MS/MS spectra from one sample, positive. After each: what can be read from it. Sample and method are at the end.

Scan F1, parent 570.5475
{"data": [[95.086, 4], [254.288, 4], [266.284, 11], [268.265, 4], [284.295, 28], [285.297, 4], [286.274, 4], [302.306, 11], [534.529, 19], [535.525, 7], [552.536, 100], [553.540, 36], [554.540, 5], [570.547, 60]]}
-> A weak lead: Cer 35:0;O3, C35H71NO4, [M+H]+. Estimated probability 0.52. RT 9.3 min.
Peak assignments: 266.284 C18H36N+; 284.295 C18H38NO+; 286.274 C17H36NO2+; 302.306 C18H40NO2+; 552.536 C35H70NO3+; 570.547 precursor

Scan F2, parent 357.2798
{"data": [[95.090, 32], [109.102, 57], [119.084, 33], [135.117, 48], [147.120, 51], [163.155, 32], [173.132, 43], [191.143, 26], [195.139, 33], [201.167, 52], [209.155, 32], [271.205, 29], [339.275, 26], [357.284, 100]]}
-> Low-mass fragments fit 173.132 C13H17+, 135.117 C10H15+. RT 9.3 min.

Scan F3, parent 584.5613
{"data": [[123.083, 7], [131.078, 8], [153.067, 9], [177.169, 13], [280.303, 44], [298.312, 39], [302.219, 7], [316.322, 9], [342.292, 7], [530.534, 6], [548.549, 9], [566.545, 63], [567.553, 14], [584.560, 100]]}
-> Composition C36H74NO4+; not identified further. RT 9.6 min.

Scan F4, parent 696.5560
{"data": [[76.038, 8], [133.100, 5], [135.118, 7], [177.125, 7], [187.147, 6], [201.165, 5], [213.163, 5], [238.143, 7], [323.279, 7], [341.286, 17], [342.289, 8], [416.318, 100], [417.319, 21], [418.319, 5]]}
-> Best ion formula, uncertain: C44H74NO5+. A better scan would help confirm this. RT 9.4 min.

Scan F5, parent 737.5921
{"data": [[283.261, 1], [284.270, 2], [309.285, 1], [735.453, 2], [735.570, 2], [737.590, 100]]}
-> Best ion formula, uncertain: C44H81O8+. A better scan would help confirm this. RT 9.6 min.

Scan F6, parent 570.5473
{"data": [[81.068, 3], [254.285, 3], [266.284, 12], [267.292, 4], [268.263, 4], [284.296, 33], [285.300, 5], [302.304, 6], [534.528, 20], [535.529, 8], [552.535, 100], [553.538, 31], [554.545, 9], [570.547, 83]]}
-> A weak lead: Cer 35:0;O3, C35H71NO4, [M+H]+. Estimated probability 0.52. RT 9.3 min.
Peak assignments: 266.284 C18H36N+; 268.263 C17H34NO+; 552.535 C35H70NO3+; 570.547 precursor

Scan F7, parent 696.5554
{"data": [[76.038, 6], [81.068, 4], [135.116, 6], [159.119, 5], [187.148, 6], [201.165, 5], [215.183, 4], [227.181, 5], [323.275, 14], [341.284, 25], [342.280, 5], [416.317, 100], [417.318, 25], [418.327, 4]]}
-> Best ion formula, uncertain: C44H74NO5+. A better scan would help confirm this. Estimated probability 0.55. RT 9.4 min.
Peak assignments: 135.116 C10H15+; 187.148 C14H19+; 341.284 C24H37O+; 342.280 C23H36NO+; 416.317 C26H42NO3+

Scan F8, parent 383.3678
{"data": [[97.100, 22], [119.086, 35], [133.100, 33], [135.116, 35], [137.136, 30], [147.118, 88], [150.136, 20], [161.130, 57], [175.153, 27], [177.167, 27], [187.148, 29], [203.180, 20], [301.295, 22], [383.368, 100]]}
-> Composition C28H47+; not identified further. RT 9.5 min.

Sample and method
Sample origin: Homo sapiens
Mass spectrometer: maXis
Preparation in this study: Fecal swabs extracted in 90% ethanol with sonication, dried and resuspended; reverse-phase C18 UHPLC with water/acetonitrile and 0.1% formic acid, Bruker Impact HD qTOF, data-dependent MS/MS.
Extract: 90% ethanol
Material: feces (swab extract)
Title: AMG 500 09202016
Tags: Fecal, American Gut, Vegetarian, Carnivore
